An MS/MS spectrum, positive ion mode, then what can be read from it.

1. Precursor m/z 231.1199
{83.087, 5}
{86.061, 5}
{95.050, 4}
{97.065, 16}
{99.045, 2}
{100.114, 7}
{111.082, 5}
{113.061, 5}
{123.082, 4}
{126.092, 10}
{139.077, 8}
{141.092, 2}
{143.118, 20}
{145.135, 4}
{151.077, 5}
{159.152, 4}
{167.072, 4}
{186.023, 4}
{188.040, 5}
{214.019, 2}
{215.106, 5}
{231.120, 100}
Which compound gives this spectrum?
Ion formula probably C9H20NaO5+. Another ion of the same compound would help confirm this. It comes off at 1.1 min.

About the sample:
Organism: Homo sapiens
Instrument: Q Exactive
Preparation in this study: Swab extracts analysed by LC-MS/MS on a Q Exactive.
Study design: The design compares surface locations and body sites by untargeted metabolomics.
Area: left
Material: skin swab
Project: MS Human habitat Group 3
